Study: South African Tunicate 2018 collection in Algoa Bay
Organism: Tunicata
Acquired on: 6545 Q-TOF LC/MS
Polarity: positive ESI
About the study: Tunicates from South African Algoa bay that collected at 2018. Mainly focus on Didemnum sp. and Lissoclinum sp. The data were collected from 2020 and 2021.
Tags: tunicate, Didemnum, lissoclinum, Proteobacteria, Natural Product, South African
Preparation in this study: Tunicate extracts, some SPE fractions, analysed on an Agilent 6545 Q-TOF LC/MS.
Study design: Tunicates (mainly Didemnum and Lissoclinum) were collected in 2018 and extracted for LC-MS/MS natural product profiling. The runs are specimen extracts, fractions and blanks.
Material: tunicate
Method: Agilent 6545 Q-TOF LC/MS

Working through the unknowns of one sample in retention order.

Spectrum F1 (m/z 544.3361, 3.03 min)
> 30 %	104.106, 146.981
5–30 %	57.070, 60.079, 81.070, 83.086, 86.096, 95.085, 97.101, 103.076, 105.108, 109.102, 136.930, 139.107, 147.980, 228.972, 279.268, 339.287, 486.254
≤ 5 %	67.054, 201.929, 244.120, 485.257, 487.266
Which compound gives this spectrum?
Fragment formulas: 146.981 C2H5NaO4P+, 109.102 C8H13+, 97.101 C7H13+, 95.085 C7H11+, 86.096 C5H12N+, 83.086 C6H11+. Composition C26H52NNaO7P+; not identified further.

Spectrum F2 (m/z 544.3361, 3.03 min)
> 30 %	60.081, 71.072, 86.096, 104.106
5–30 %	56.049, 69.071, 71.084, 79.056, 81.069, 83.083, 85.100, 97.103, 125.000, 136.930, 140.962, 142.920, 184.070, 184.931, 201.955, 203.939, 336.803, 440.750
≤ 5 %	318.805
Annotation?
Ion formula probably C26H52NNaO7P+. Class: Glycerophospholipids. Estimated probability 0.65.

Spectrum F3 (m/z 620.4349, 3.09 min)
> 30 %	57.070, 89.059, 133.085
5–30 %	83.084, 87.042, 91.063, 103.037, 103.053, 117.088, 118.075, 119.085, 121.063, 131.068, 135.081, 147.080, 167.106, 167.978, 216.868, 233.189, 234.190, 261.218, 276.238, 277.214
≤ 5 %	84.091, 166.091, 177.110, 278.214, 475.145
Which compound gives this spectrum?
[M+NH4]+ of C32H58O10; a weak lead is CCCCCCCCc1ccc(OCCOCCOCCOCCOCCOCCOCCOCCOCCO)cc1 or something close to it. Estimated probability 0.52.
Structure candidates for C32H58O10 [M+NH4]+, most likely first: Igepal CA, CC(C)(C)CC(C)(C)c1ccc(OCCOCCOCCOCCOCCOCCOCCOCCOCCO)cc1: 0.30; CCCCCCCCc1ccc(OCCOCCOCCOCCOCCOCCOCCOCCOCCO)cc1: 0.28; not listed: 0.42

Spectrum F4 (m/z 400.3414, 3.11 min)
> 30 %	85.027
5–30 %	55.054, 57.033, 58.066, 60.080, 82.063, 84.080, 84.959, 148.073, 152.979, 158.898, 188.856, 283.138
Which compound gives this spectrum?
Composition C23H46NO4+; not identified further.

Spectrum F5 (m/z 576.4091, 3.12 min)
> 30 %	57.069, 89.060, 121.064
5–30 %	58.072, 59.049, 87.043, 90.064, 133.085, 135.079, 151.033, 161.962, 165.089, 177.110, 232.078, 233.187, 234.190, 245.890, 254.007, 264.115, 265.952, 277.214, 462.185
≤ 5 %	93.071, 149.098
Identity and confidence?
C30H58NO9+; most likely C30H54O9 as [M+NH4]+. No structure assigned. A better scan would help confirm this. Estimated probability 0.92.
Structure candidates for C30H54O9 [M+NH4]+, most likely first: Anapoe-X-114, CC(C)(C)CC(C)(C)c1ccc(OCCOCCOCCOCCOCCOCCOCCOCCO)cc1: 0.48; CCCCCCCCc1ccc(OCCOCCOCCOCCOCCOCCOCCOCCO)cc1: 0.10; not listed: 0.42

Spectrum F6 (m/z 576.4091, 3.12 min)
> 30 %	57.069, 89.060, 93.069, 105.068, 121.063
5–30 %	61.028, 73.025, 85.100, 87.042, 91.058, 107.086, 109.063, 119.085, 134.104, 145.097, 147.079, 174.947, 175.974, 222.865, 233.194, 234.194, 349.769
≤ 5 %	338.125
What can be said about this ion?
C30H58NO9+; most likely C30H54O9 as [M+NH4]+. No structure assigned. A better scan would help confirm this. Estimated probability 0.92.
Structure candidates for C30H54O9 [M+NH4]+, most likely first: Anapoe-X-114, CC(C)(C)CC(C)(C)c1ccc(OCCOCCOCCOCCOCCOCCOCCOCCO)cc1: 0.48; CCCCCCCCc1ccc(OCCOCCOCCOCCOCCOCCOCCOCCO)cc1: 0.10; not listed: 0.42

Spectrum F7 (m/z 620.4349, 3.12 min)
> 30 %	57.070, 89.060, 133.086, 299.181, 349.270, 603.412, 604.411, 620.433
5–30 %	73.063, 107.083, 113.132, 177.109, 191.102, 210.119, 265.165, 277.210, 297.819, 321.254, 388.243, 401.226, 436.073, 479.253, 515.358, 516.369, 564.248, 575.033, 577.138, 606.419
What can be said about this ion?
Ion formula probably C32H62NO10+. Estimated probability 0.58.

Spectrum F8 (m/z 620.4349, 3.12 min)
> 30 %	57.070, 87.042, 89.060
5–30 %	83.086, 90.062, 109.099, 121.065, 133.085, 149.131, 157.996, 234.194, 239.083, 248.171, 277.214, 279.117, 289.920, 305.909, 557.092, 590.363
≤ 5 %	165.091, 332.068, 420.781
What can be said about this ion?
C32H62NO10+; most likely C32H58O10 as [M+NH4]+. No structure assigned. A better scan would help confirm this. Estimated probability 0.92.
Structure candidates for C32H58O10 [M+NH4]+, most likely first: Igepal CA, CC(C)(C)CC(C)(C)c1ccc(OCCOCCOCCOCCOCCOCCOCCOCCOCCO)cc1: 0.43; CCCCCCCCc1ccc(OCCOCCOCCOCCOCCOCCOCCOCCOCCO)cc1: 0.09; not listed: 0.48

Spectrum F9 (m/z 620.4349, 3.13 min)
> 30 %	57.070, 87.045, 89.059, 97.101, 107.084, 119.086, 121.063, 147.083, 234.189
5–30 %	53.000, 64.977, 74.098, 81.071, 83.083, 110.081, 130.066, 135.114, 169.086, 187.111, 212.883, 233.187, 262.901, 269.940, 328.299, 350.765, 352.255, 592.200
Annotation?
Composition C32H62NO10+; not identified further. A better scan would help confirm this. Estimated probability 0.97.

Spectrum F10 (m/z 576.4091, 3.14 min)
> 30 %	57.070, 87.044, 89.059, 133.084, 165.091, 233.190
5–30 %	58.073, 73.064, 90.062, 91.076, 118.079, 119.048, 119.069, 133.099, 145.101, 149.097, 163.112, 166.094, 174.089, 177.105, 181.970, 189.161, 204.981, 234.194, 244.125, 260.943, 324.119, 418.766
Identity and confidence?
Fragment formulas: 165.091 C10H13O2+, 89.059 C4H9O2+, 57.070 C4H9+. C30H58NO9+; most likely C30H54O9 as [M+NH4]+. No structure assigned. Class: Phenol ethers. Estimated probability 0.82.
Structure candidates for C30H54O9 [M+NH4]+, most likely first: CCCCCCCCc1ccc(OCCOCCOCCOCCOCCOCCOCCOCCO)cc1: 0.38; Anapoe-X-114, CC(C)(C)CC(C)(C)c1ccc(OCCOCCOCCOCCOCCOCCOCCOCCO)cc1: 0.12; CCCCCCCCCCc1ccc(OC(O)COCCOCCOCCOCCOCCOCCO)cc1: 0.05; not listed: 0.45

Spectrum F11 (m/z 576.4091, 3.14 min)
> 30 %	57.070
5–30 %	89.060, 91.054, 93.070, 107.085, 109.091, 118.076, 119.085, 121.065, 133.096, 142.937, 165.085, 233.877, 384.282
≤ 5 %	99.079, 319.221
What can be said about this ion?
C30H58NO9+; most likely C30H54O9 as [M+NH4]+. No structure assigned. A better scan would help confirm this. Estimated probability 0.85.
Structure candidates for C30H54O9 [M+NH4]+, most likely first: Anapoe-X-114, CC(C)(C)CC(C)(C)c1ccc(OCCOCCOCCOCCOCCOCCOCCOCCO)cc1: 0.43; CCCCCCCCc1ccc(OCCOCCOCCOCCOCCOCCOCCOCCO)cc1: 0.09; not listed: 0.48

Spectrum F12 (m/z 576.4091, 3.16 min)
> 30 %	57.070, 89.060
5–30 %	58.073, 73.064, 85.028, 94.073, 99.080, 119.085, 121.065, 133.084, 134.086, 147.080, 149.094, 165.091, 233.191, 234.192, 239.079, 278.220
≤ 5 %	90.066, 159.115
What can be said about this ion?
Assigned ions: 147.080 C10H11O+, 89.060 C4H9O2+, 57.070 C4H9+. [M+NH4]+ of C30H54O9; best candidate, uncertain: Anapoe-X-114, CC(C)(C)CC(C)(C)c1ccc(OCCOCCOCCOCCOCCOCCOCCOCCO)cc1. Class: Benzene and substituted derivatives. Estimated probability 0.70.
Structure candidates for C30H54O9 [M+NH4]+, most likely first: Anapoe-X-114, CC(C)(C)CC(C)(C)c1ccc(OCCOCCOCCOCCOCCOCCOCCOCCO)cc1: 0.70; not listed: 0.30

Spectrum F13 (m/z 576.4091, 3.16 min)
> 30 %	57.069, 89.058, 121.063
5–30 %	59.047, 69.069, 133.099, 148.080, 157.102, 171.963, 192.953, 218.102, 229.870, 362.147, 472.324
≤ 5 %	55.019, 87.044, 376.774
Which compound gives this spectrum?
Ion formula probably C30H58NO9+.

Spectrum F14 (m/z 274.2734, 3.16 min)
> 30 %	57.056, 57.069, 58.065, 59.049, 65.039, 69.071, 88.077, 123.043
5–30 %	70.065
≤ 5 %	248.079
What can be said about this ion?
Fragments: 88.077 C4H10NO+, 65.039 C5H5+, 58.065 C3H8N+, 57.069 C4H9+. [M+H]+ of C16H35NO2; a weak lead is Lauryldiethanolamine, CCCCCCCCCCCCN(CCO)CCO or something close to it. Estimated probability 0.52.
Structure candidates, most likely first: Lauryldiethanolamine, CCCCCCCCCCCCN(CCO)CCO as [M+H]+: 0.52; Palmitic acid, CCCCCCCCCCCCCCCC(=O)O as [M+NH4]+: 0.07; not listed: 0.41

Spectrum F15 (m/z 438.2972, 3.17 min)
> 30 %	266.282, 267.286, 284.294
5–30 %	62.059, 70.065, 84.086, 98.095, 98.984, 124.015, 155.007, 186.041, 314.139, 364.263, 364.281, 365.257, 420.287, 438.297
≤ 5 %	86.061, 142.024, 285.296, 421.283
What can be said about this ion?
Precursor loses H2O to 420.287. Composition C21H45NO6P+; not identified further. A better scan would help confirm this.

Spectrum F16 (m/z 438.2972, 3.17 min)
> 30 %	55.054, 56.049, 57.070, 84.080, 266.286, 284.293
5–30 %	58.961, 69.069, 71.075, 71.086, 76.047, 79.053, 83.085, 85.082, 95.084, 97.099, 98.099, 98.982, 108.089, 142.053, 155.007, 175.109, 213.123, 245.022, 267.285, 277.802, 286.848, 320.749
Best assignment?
A weak lead: LPE O-16:1, C21H44NO6P, [M+H]+. A better scan would help confirm this. Estimated probability 0.59.

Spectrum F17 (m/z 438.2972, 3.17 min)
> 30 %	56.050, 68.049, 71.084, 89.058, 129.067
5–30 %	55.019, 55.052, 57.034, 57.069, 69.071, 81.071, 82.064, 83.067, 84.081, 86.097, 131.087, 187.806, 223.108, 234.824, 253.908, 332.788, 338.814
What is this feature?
Ion formula probably C21H45NO6P+. A better scan would help confirm this.

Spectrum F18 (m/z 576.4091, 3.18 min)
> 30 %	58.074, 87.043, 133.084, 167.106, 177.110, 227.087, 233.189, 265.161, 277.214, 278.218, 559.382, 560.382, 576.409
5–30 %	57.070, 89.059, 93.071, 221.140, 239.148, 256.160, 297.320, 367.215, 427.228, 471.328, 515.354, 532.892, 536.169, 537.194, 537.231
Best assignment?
Precursor loses NH3 to 559.382. Composition C30H58NO9+; not identified further. A better scan would help confirm this.

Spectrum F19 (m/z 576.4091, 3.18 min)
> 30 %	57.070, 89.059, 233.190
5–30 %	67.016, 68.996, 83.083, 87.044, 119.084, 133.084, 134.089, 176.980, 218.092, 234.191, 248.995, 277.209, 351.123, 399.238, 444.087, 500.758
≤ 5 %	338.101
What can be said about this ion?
Main product ions: 89.059 C4H9O2+, 57.070 C4H9+. Ion formula probably C30H58NO9+. Estimated probability 0.53.
Structure candidates for C30H54O9 [M+NH4]+, most likely first: CCCCCCCCc1ccc(OCCOCCOCCOCCOCCOCCOCCOCCO)cc1: 0.17; Anapoe-X-114, CC(C)(C)CC(C)(C)c1ccc(OCCOCCOCCOCCOCCOCCOCCOCCO)cc1: 0.06; not listed: 0.77
